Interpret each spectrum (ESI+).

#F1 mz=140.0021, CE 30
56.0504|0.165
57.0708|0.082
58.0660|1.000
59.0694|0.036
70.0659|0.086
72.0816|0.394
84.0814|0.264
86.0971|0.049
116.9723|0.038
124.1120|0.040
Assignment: Formula: undetermined. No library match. The spectrum may be mixed. It comes off at 278 s.

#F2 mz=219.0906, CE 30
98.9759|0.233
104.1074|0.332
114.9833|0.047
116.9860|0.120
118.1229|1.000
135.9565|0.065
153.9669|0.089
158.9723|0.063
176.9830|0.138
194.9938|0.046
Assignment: Fragments with one fitting formula: 118.1229 C6H16NO+, 104.1074 C5H14NO+. Possible markers: 104.1074 (choline). Formula: undetermined. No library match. The spectrum may be mixed. It comes off at 278 s.

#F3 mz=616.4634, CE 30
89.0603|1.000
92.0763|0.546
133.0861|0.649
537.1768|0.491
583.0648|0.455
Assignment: C30H66NO11+; most likely C30H62O11 as [M+NH4]+. No structure assigned. It comes off at 280 s.
Chance of each structure for C30H62O11 [M+NH4]+: CCCCCCCCCCOCCOCCOCCOCCOCCOCCOCCOCCOCCOCCO, p=43% | CCCCCCOCCOCCOCCOCCOCCOCCOCCOCCOCCOCCOCCCC, p=5% | CCCCCCCCCCCCOOCCOCCOCCOCCOCCOCCOCCOCCOCCO, p=5% | other, p=47%
Annotated peaks: 89.0603 C4H9O2+ | 133.0861 C6H13O3+

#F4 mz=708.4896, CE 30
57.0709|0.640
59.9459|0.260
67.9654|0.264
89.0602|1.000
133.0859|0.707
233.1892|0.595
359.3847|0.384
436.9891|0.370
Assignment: Best ion formula, uncertain: C36H70NO12+. It comes off at 280 s.
Chance of each structure for C36H66O12 [M+NH4]+: Octoxynol-11, CC(C)(C)CC(C)(C)c1ccc(OCCOCCOCCOCCOCCOCCOCCOCCOCCOCCOCCO)cc1, p=20% | other, p=80%
Annotated peaks: 57.0709 C4H9+ | 89.0602 C4H9O2+ | 133.0859 C6H13O3+

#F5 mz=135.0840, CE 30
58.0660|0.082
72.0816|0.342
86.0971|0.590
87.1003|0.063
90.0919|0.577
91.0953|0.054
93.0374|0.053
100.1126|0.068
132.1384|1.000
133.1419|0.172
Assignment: Fragments with one fitting formula: 72.0816 C4H10N+. Formula: undetermined. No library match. It comes off at 281 s.

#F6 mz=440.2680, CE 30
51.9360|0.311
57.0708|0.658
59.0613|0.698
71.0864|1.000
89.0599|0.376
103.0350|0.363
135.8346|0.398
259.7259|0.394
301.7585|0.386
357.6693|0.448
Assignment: Composition C20H42NO7S+; not identified further. A better scan would help confirm this. Much of the strong signal is not assigned to this ion. It comes off at 280 s.

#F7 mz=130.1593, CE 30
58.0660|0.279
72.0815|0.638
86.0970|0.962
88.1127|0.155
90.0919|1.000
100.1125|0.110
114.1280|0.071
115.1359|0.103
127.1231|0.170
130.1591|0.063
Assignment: Composition C8H20N+; not identified further. Class: Organonitrogen compounds. It comes off at 278 s.
Chance of each structure for C8H20N [M]+: diethyl-methyl-propylazanium, CCC[N+](C)(CC)CC, p=6% | Tetraethylammonium, CC[N+](CC)(CC)CC, p=4% | other, p=90%
Annotated peaks: 58.0660 C3H8N+ (C5H12 lost) | 72.0815 C4H10N+ (C4H10 lost) | 86.0970 C5H12N+ (C3H8 lost) | 88.1127 C5H14N+ (C3H6 lost) | 100.1125 C6H14N+ (C2H6 lost) | 114.1280 C7H16N+ (CH4 lost) | 130.1591 C8H20N+ (precursor)

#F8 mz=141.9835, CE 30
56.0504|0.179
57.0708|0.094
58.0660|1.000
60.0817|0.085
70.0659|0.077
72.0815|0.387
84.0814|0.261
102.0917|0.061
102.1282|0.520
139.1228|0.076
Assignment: Formula: undetermined. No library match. The spectrum may be mixed. It comes off at 280 s.

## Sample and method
Source: Homo sapiens
Instrument: Thermo Q Exactive Orbitrap
Strain: THP1
Material: cultured cells
Genotype: IFITM3 overexpression
This injection: group: THP1 Oe-IFITM3; chromatography: Reversed phase; ACQUITY UPLC HSS T3 (150 x 2.1mm,1.8um)
Project: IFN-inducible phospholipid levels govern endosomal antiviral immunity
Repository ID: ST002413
